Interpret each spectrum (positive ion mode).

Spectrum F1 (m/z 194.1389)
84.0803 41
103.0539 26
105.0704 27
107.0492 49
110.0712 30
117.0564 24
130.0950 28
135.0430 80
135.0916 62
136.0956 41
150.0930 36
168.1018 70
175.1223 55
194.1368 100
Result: Ion formula probably C9H16N5+. The call may need more than this one scan. Elutes at 0.5 min.

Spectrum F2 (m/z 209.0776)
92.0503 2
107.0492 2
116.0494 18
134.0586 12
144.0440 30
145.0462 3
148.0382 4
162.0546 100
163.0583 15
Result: No confident match or formula. Elutes at 2.2 min.

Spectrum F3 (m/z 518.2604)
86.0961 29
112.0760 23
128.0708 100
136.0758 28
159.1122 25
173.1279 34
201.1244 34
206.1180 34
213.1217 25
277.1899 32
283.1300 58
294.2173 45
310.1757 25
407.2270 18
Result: By mass alone: 86.0961 C5H12N+. Commonly read as 86.0961 (leucine or isoleucine immonium), though other structures fit. Elutes at 3.0 min.

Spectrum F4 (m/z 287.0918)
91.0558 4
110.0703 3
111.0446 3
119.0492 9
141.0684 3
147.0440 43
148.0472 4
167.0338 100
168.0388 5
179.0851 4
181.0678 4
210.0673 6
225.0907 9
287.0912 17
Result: Ion C16H15O5+, likely [M+H]+ of C16H14O5; structure open. This scan alone may not settle the call. Elutes at 3.8 min.
Ranked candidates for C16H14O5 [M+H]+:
Sakuranetin, COc1cc(O)c2c(c1)OC(c1ccc(O)cc1)CC2=O: 0.16
Poriol, Cc1c(O)cc2c(c1O)C(=O)CC(c1ccc(O)cc1)O2: 0.04
Helichrysetin, COc1cc(O)cc(O)c1C(=O)C=Cc1ccc(O)cc1: 0.03
other: 0.77
Fragment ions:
287.0912 = precursor
225.0907 = C15H13O2+
167.0338 = C8H7O4+
147.0440 = C9H7O2+
119.0492 = C8H7O+

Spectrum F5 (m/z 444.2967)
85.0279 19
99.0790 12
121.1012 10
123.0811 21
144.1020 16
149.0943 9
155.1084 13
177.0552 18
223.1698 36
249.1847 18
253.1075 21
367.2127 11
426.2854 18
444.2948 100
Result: Neutral losses: H2O to 426.2854. By mass alone: 123.0811 C8H11O+, 121.1012 C9H13+, 85.0279 C4H5O2+. Elutes at 4.3 min.

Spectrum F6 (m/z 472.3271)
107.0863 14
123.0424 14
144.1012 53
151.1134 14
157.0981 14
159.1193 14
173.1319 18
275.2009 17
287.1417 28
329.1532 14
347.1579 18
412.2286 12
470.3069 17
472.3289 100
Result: By mass alone: 107.0863 C8H11+. Elutes at 4.5 min.

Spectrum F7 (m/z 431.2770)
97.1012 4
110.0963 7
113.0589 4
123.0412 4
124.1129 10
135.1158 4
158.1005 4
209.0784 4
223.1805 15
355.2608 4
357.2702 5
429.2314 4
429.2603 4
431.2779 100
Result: Ion formula C24H40NaO5+; adduct and structure open. This scan alone may not settle the call. Elutes at 5.3 min.

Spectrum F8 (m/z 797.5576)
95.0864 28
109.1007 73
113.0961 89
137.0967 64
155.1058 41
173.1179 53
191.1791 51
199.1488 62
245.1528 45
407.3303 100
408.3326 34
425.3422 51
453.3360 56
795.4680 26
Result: By mass alone: 137.0967 C9H13O+, 109.1007 C8H13+, 95.0864 C7H11+. Elutes at 6.0 min.

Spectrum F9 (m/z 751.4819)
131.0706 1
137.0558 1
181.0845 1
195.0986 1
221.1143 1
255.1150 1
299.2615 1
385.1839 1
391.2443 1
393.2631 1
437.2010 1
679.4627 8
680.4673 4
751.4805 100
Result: Ion formula probably C36H72NaO14+. This ion alone may not settle the call. Elutes at 6.3 min.
Fragment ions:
751.4805 = precursor
437.2010 = C17H34NaO11+
195.0986 = C9H16NaO3+
131.0706 = C6H11O3+

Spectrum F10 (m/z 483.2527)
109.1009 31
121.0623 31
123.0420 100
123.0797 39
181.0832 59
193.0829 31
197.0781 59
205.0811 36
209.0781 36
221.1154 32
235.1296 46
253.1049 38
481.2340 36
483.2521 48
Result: By mass alone: 109.1009 C8H13+. Elutes at 8.2 min.

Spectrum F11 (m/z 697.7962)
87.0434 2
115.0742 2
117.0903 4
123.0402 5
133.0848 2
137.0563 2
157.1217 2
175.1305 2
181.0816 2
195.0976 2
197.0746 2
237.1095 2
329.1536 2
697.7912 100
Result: By mass alone: 87.0434 C4H7O2+. Elutes at 9.7 min.

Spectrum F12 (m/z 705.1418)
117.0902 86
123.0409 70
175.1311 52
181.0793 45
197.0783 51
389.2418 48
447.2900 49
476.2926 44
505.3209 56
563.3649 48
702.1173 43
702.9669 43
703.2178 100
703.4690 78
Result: Not annotated. Elutes at 9.8 min.

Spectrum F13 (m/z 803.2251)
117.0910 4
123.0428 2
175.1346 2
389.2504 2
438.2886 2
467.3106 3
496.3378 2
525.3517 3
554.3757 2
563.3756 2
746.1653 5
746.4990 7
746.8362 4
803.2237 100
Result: No confident match or formula. Elutes at 9.9 min.

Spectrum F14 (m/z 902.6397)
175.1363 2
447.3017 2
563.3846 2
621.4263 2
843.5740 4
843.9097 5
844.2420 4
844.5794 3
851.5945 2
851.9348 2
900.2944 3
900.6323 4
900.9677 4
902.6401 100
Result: Not annotated. Elutes at 10.1 min.

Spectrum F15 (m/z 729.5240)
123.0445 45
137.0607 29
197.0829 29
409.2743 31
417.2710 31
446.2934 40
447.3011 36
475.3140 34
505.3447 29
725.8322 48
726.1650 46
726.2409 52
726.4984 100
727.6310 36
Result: By mass alone: 137.0607 C8H9O2+. Elutes at 10.6 min.

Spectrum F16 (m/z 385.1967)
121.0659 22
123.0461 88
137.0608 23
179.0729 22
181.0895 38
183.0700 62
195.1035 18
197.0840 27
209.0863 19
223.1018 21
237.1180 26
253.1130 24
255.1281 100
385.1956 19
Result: Unassigned. Elutes at 11.2 min.

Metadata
Organism or sample type: Mus musculus
Acquired on: maXis
Preparation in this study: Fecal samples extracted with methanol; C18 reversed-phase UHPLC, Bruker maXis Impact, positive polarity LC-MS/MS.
Extract: methanol
Method: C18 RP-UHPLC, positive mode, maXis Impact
Material: feces
Project: SEED Mouse Fecal
Keywords: mouse, fecal, SEED
